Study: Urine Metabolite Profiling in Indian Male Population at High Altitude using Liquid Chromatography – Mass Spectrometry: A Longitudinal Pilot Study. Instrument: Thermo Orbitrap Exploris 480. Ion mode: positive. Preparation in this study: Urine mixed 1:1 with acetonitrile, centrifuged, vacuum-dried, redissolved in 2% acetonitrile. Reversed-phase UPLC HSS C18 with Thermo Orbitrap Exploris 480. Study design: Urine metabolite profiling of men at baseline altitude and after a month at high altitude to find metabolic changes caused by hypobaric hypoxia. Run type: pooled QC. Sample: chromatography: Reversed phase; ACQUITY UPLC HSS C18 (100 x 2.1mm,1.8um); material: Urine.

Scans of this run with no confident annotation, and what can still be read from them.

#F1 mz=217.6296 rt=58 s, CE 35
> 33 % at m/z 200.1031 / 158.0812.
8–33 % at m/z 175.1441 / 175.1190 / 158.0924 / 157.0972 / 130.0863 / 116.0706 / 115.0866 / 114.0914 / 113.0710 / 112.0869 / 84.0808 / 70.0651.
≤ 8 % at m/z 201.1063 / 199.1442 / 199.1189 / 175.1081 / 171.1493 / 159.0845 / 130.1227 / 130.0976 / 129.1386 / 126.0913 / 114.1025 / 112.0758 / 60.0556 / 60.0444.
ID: No formula scored well. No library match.

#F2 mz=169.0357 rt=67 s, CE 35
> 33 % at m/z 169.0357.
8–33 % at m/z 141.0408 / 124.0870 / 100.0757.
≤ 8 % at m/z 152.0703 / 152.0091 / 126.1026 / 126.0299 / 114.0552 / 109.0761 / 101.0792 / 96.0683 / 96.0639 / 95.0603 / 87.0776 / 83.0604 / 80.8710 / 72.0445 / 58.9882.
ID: Best ion formula, uncertain: C5H5N4O3+. The call may need more than this one scan.

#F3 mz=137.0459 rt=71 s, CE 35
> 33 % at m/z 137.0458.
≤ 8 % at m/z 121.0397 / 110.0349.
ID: Ion formula C5H5N4O+; adduct and structure open. This scan alone may not settle the call.

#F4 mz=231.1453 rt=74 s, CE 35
> 33 % at m/z 231.1454 [precursor] / 127.0866 [C6H11N2O+].
8–33 % at m/z 214.1187 [C9H16N3O3+ (loss of NH3)] / 189.1349 [C7H17N4O2+ (loss of C2H2O)] / 126.1026 [C6H12N3+] / 101.0791 / 100.0758 [C5H10NO+] / 84.0808 [C5H10N+].
≤ 8 % at m/z 215.1224 / 213.1348 / 197.0921 / 189.1235 [C8H17N2O3+ (loss of CH2N2)] / 185.1285 / 172.1073 [C7H14N3O2+ (loss of C2H5NO)] / 172.0978 [C8H14NO3+ (loss of CH5N3)] / 171.1129 [C8H15N2O2+ (loss of CH4N2O)] / 168.1134 [C8H14N3O+ (loss of CH5NO2)] / 167.1181 / 155.0815 [C7H11N2O2+ (loss of C2H8N2O)] / 144.1132 [C6H14N3O+ (loss of C3H5NO2)] / 130.0862 [C6H12NO2+] / 129.1022 [C6H13N2O+] / 128.0900 / 128.0707 [C6H10NO2+] / 126.0915 [C7H12NO+] / 109.0761 [C6H9N2+] / 86.0965 / 60.0444 [C2H6NO+].
ID: Tentatively 2-acetamido-6-(diaminomethylideneamino)hexanoic acid, CC(=O)NC(CCCCN=C(N)N)C(=O)O (C9H18N4O3, [M+H]+).
Chance of each structure for C9H18N4O3 [M+H]+: 0.59 2-acetamido-6-(diaminomethylideneamino)hexanoic acid, CC(=O)NC(CCCCN=C(N)N)C(=O)O; 0.41 something else

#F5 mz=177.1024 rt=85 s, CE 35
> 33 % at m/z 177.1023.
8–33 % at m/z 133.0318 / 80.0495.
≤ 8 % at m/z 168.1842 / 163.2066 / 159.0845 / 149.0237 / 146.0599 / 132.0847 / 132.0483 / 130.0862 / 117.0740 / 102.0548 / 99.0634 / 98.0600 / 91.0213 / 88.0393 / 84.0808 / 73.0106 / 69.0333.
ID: Ion C10H13N2O+, likely [M+H]+ of C10H12N2O; structure open.

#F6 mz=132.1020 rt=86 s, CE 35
> 33 % at m/z 86.0964 [C5H12N+ (loss of CH2O2)].
≤ 8 % at m/z 132.1019 [precursor] / 87.0998.
ID: Ion C6H14NO2+, likely [M+H]+ of C6H13NO2; structure open. Likely class: Carboxylic acids and derivatives.
Chance of each structure for C6H13NO2 [M+H]+: 0.21 Leucine, CC(C)CC(N)C(=O)O; 0.05 Isoleucine, CCC(C)C(N)C(=O)O; 0.74 something else

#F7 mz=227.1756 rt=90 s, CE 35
> 33 % at m/z 169.1335 [C9H17N2O+ (loss of C3H6O)] / 100.0757 [C5H10NO+].
8–33 % at m/z 170.1371 / 84.0808 [C5H10N+].
≤ 8 % at m/z 227.1753 [precursor] / 114.0662 / 101.0790.
ID: Ion C12H23N2O2+, likely [M+H]+ of C12H22N2O2; structure open.

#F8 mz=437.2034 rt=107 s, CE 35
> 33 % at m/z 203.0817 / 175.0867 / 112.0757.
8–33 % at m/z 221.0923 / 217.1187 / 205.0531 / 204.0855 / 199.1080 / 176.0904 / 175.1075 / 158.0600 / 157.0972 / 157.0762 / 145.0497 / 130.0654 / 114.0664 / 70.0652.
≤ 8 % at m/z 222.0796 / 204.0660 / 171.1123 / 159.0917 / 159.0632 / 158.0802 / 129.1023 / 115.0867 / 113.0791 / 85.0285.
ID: Fragments with one fitting formula: 157.0972 C7H13N2O2+, 157.0762 C10H9N2+, 145.0497 C6H9O4+, 130.0654 C9H8N+, 114.0664 C4H8N3O+, 112.0757 C6H10NO+, 70.0652 C4H8N+. Candidate ion formulas, none certain: C20H29N4O7+ (score 0.49, explains 87%). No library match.

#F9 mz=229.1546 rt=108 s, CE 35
> 33 % at m/z 229.1547 [precursor].
8–33 % at m/z 142.0863 [C7H12NO2+ (loss of C4H9NO)].
≤ 8 % at m/z 170.0810 [C8H12NO3+ (loss of C3H9N)] / 143.0897 / 124.0757 [C7H10NO+] / 70.0652 [C4H8N+ pyrrolinium (proline/pyrrolidine immonium)] / 60.0808 [C3H10N+ protonated trimethylamine] / 58.0651 [C3H8N+].
ID: Likely Tmap, CC(C(=O)N1CCCC1C(=O)[O-])[N+](C)(C)C (C11H21N2O3, [M]+).
Chance of each structure for C11H20N2O3 [M]+: 0.71 Tmap, CC(C(=O)N1CCCC1C(=O)[O-])[N+](C)(C)C; 0.29 something else

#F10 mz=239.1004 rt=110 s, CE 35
> 33 % at m/z 239.1004 [precursor] / 151.0843 [C6H12N2NaO+ (loss of C3H4O3)].
8–33 % at m/z 197.0894 [C7H14N2NaO3+ (loss of C2H2O)] / 152.0681 [C6H11NNaO2+ (loss of C3H5NO2)].
≤ 8 % at m/z 221.0900 [C9H14N2NaO3+ (loss of H2O)] / 194.1176 / 194.0843 / 176.1072 / 165.0548 [C9H9O3+ (loss of H7N2NaO)] / 152.0876 / 132.0117 / 122.0270 / 119.0162 / 117.0049 / 116.0710 / 50.0773.
ID: Tentatively 2,5-Bis(acetylamino)pentanoic acid, CC(=O)NCCCC(NC(C)=O)C(=O)O (C9H16N2O4, [M+Na]+).
Chance of each structure for C9H16N2O4 [M+Na]+: 0.53 2,5-Bis(acetylamino)pentanoic acid, CC(=O)NCCCC(NC(C)=O)C(=O)O; 0.47 something else

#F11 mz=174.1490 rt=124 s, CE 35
> 33 % at m/z 174.1489 [precursor].
8–33 % at m/z 60.0808 [C3H10N+].
≤ 8 % at m/z 130.0865 [C6H12NO2+ (loss of C3H8)] / 114.0548 / 112.0757 / 84.0809 / 73.0647 [C4H9O+] / 69.0698 [C5H9+] / 59.0730 / 58.0652 [C3H8N+].
ID: Ion C9H20NO2+, likely [M+H]+ of C9H19NO2; structure open. Likely class: Carboxylic acids and derivatives.
Chance of each structure for C9H19NO2 [M+H]+: 0.17 3-methyl-2-(trimethylammonio)pentanoate, CCC(C)C(C(=O)[O-])[N+](C)(C)C; 0.11 [(1S)-1-carboxy-3-methylbutyl]-trimethylazanium, CC(C)CC(C(=O)[O-])[N+](C)(C)C; 0.72 something else

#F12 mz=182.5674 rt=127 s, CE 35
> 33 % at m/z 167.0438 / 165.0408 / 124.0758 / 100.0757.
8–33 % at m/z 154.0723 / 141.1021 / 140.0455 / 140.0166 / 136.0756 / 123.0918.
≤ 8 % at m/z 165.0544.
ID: No formula scored well. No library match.

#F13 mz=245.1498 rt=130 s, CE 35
> 33 % at m/z 132.0656 [C5H10NO3+] / 86.0965 [C5H12N+].
≤ 8 % at m/z 188.1033 / 133.0688 / 87.0999 / 86.0600 [C4H8NO+].
ID: [M+H]+ of C11H20N2O4; probably CC(C)CC(N)C(=O)N1CC(O)CC1C(=O)O or a near isomer.
Chance of each structure for C11H20N2O4 [M+H]+: 0.70 CC(C)CC(N)C(=O)N1CC(O)CC1C(=O)O; 0.13 isoleucyl-hydroxyproline, CCC(C)C(N)C(=O)N1CC(O)CC1C(=O)O; 0.17 something else

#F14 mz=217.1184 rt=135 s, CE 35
> 33 % at m/z 130.0499 [C5H8NO3+ (loss of C4H9NO)] / 129.1023 [C6H13N2O+ (loss of C3H4O3)] / 112.0757 [C6H10NO+].
8–33 % at m/z 175.1078 [C7H15N2O3+ (loss of C2H2O)] / 171.1128 [C8H15N2O2+ (loss of CH2O2)] / 158.0812 [C7H12NO3+ (loss of C2H5NO)] / 157.0972 [C7H13N2O2+ (loss of C2H4O2)] / 111.0917 [C6H11N2+] / 100.0756 [C5H10NO+] / 84.0443 [C4H6NO+].
≤ 8 % at m/z 199.1080 [C9H15N2O3+ (loss of H2O)] / 172.0604 [C7H10NO4+ (loss of C2H7N)] / 131.0529 / 126.0551 [C6H8NO2+ (loss of C3H9NO2)] / 113.0790.
ID: Tentatively N-acetyltheanine, CCNC(=O)CCC(NC(C)=O)C(=O)O (C9H16N2O4, [M+H]+). Likely class: Carboxylic acids and derivatives.
Chance of each structure for C9H16N2O4 [M+H]+: 0.52 N-acetyltheanine, CCNC(=O)CCC(NC(C)=O)C(=O)O; 0.48 something else

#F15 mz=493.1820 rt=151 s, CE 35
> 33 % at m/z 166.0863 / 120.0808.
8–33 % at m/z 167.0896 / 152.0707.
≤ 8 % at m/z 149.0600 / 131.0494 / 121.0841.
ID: Fragments with one fitting formula: 166.0863 C9H12NO2+, 152.0707 C8H10NO2+, 120.0808 C8H10N+. No formula scored well. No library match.

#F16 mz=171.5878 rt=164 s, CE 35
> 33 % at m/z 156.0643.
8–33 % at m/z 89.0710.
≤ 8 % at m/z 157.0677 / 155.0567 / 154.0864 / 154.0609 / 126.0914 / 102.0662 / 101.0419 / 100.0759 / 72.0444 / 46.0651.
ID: No formula scored well. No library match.

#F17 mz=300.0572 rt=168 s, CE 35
> 33 % at m/z 160.0427 [C6H10NO2S+] / 148.0427 [C5H10NO2S+].
8–33 % at m/z 202.0534 [C8H12NO3S+ (loss of CH6O3S)] / 190.0533 [C7H12NO3S+] / 178.0534 [C6H12NO3S+] / 130.0499 [C5H8NO3+].
≤ 8 % at m/z 149.0464 / 102.0372 [C4H8NS+].
ID: Ion C9H18NO6S2+, likely [M+H]+ of C9H17NO6S2; structure open.

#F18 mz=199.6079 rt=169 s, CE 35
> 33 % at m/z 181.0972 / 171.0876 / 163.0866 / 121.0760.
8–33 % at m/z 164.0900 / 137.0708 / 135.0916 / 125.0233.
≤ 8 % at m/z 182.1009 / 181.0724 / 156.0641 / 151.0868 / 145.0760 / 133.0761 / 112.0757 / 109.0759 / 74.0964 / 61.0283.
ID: No formula scored well. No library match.

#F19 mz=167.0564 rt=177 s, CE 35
> 33 % at m/z 167.0563 [precursor].
8–33 % at m/z 110.0349 [C4H4N3O+ (loss of C2H3NO)].
≤ 8 % at m/z 128.0454 [C4H6N3O2+ (loss of C2HN)] / 126.0551 / 111.0384 / 94.0288.
ID: Tentatively 1-Methylxanthine, Cn1c(=O)[nH]c2nc[nH]c2c1=O (C6H6N4O2, [M+H]+).
Chance of each structure for C6H6N4O2 [M+H]+: 0.53 1-Methylxanthine, Cn1c(=O)[nH]c2nc[nH]c2c1=O; 0.05 3-imino-5-methylpyrrolo[3,4-c]pyrazole-4,6-diol, Cn1c(O)c2c(c1O)C(=N)N=N2; 0.03 2-methoxy-1,7-dihydropurin-6-one, COc1nc2nc[nH]c2c(=O)[nH]1; 0.39 something else
